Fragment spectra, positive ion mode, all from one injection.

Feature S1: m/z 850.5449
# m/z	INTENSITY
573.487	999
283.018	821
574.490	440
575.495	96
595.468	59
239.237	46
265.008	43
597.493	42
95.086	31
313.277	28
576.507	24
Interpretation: Tentative composition C43H81NO13P+. RT = 9.0 min

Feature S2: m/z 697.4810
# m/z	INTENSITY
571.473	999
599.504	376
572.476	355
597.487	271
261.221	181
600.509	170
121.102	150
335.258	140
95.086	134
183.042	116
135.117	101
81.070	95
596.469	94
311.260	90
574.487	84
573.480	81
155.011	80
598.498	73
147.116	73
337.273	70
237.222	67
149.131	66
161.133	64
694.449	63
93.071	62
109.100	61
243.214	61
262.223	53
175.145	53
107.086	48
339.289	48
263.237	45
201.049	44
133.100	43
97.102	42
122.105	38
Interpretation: C39H70O8P+; most likely C39H69O8P as [M+H]+. No structure assigned. RT = 8.7 min

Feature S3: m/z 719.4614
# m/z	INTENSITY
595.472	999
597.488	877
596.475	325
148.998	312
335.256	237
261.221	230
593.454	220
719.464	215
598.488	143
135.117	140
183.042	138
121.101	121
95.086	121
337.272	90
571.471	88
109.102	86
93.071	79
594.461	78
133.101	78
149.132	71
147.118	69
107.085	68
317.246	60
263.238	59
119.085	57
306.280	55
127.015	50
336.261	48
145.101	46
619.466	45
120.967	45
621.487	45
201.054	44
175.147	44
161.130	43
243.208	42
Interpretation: Main product ions: 597.488 C37H66NaO4+, 595.472 C37H64NaO4+, 335.256 C19H36NaO3+, 261.221 C18H29O+, 148.998 C2H7NaO4P+, 135.117 C10H15+. Tentative composition C39H69NaO8P+. RT = 8.6 min.
Candidates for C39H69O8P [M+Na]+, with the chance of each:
CCC=CCC=CCC=CCCCCCCCC(=O)OC(COC(=O)CCCCCCCC=CCCCCCC)COP(=O)(O)OCC 0.30
something else 0.70

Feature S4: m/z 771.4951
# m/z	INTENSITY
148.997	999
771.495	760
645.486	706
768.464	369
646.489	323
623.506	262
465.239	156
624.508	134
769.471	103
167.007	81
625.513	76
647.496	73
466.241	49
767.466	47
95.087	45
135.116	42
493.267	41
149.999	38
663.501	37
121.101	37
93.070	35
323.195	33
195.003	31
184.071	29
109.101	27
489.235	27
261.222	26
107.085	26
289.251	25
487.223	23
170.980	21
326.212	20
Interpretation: Tentative composition C43H73NaO8P+. This ion alone may not settle the call. RT = 9.8 min

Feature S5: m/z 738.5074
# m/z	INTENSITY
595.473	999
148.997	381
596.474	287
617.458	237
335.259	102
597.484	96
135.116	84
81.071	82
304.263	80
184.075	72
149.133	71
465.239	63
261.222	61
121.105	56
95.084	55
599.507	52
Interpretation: Fragments: 335.259 C21H35O3+, 135.116 C10H15+. Tentative composition C41H73NO8P+. RT = 7.5 min

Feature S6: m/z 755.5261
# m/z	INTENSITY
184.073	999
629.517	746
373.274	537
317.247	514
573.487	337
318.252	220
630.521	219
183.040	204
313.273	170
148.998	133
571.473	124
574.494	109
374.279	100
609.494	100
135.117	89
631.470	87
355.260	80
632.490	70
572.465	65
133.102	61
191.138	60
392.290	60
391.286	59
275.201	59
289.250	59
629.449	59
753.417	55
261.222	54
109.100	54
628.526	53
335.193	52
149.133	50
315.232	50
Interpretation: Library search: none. No formula scored well. Small ions: 135.117 C10H15+, 133.102 C10H13+. RT = 8.5 min

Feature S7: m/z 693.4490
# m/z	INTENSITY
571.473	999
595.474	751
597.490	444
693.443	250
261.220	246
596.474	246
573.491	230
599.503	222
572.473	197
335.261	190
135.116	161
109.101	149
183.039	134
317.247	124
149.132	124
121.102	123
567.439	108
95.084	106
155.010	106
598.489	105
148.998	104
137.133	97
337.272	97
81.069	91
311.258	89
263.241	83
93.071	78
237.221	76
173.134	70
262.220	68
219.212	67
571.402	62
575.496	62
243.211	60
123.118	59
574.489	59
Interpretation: C37H67NaO8P+; most likely C37H67O8P as [M+Na]+. No structure assigned. RT = 8.6 min.
Candidates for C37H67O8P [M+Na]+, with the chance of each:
CCC=CCC=CCC=CCCCCCCCC(=O)OC(COC(=O)CCCCCCCCCCCCC)COP(=O)(O)OCC 0.15
CCCC=CCC=CCCCCCCCC(=O)OC(COC(=O)CCCCCCCC=CCCCCCC)COP(=O)(O)OCC 0.05
something else 0.80

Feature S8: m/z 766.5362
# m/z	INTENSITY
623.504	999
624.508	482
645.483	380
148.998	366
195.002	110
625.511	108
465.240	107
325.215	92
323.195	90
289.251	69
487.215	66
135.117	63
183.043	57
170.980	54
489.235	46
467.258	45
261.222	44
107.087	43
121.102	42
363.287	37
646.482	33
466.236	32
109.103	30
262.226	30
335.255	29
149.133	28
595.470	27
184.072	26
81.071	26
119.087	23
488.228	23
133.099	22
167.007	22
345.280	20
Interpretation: Fragment formulas: 645.483 C36H70O7P+, 465.240 C25H38O6P+, 183.043 C5H12O5P+, 135.117 C10H15+. Tentative composition C43H77NO8P+. RT = 9.9 min

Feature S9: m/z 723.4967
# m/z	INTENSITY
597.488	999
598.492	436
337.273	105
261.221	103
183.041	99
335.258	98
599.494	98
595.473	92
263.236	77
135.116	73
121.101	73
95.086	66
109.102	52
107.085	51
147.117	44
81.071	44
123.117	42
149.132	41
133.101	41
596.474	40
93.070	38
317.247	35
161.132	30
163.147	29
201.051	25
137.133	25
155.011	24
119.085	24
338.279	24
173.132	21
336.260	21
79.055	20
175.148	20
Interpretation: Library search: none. Candidate ion formulas, none certain: C41H72O8P+ (100% of fragment height). Small ions: 135.116 C10H15+, 109.102 C8H13+, 95.086 C7H11+. RT = 9.1 min

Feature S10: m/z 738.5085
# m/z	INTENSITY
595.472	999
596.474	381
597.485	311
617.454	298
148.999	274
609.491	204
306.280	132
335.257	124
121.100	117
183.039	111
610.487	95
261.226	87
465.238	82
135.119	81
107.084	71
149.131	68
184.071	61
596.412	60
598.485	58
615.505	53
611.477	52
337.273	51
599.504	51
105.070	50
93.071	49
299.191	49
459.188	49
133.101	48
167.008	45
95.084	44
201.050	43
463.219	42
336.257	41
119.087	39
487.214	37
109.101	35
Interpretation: Peaks explained: 617.454 C34H66O7P+, 609.491 C40H65O4+. Tentative composition C41H73NO8P+. RT = 8.6 min

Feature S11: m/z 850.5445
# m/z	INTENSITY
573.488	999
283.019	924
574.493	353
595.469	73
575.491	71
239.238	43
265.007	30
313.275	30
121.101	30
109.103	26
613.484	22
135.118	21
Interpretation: Tentative composition C43H81NO13P+. RT = 8.4 min

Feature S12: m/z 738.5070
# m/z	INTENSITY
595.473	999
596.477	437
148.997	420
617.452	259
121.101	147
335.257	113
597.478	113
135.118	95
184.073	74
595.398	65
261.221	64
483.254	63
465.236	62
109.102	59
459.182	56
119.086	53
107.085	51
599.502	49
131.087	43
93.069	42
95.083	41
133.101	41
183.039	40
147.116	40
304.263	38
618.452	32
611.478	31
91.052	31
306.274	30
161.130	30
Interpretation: Tentative composition C41H73NO8P+. RT = 7.9 min

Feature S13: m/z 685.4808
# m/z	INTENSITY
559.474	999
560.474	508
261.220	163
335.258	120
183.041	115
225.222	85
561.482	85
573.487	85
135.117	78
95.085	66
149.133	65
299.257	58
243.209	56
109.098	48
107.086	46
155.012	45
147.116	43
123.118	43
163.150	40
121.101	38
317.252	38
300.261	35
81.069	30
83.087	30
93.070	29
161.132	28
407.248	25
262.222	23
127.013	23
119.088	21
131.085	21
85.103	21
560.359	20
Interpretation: Fragment formulas: 559.474 C36H63O4+, 335.258 C21H35O3+, 183.041 C5H12O5P+. [M+H]+ of C38H69O8P; a weak lead is CCC=CCC=CCC=CCCCCCCCC(=O)OC(COC(=O)CCCCCCCCCCCCCC)COP(=O)(O)OCC or something close to it. Class: Glycerophospholipids. RT = 9.9 min.
Candidates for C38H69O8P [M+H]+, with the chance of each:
CCC=CCC=CCC=CCCCCCCCC(=O)OC(COC(=O)CCCCCCCCCCCCCC)COP(=O)(O)OCC 0.51
something else 0.49

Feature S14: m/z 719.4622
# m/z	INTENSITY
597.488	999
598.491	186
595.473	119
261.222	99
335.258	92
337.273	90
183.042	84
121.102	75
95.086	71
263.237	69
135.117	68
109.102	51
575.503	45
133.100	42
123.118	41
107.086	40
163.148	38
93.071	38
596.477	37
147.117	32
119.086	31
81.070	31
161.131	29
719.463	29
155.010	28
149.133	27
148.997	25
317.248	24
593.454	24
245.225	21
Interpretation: Fragments: 597.488 C37H66NaO4+, 595.473 C37H64NaO4+. Tentative composition C39H69NaO8P+. RT = 9.2 min

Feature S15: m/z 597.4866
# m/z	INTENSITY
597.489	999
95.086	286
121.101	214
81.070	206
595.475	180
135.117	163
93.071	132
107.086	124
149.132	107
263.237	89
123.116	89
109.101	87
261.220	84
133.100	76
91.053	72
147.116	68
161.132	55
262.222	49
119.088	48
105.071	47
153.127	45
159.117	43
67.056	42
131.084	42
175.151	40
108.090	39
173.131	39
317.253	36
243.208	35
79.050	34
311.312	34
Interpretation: Assigned ions: 135.117 C10H15+, 107.086 C8H11+, 95.086 C7H11+, 81.070 C6H9+. Tentative composition C39H65O4+. RT = 8.9 min

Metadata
Source given for the study: food metagenome
Acquired on: maXis
Study design: Untargeted LC-MS/MS metabolomics of simple and complex foods extracted in ethanol, part of a global food survey (plate 1). Samples were run at different dilutions alongside solvent blanks and standard mixes.
Preparation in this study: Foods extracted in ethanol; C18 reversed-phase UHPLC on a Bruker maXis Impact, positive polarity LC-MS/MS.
Run details: method: C18 RP-UHPLC, positive mode, maXis Impact; extract: ethanol; material: food; dose: 10x dilution
Dataset: FOOD Project - Plate 1
MassIVE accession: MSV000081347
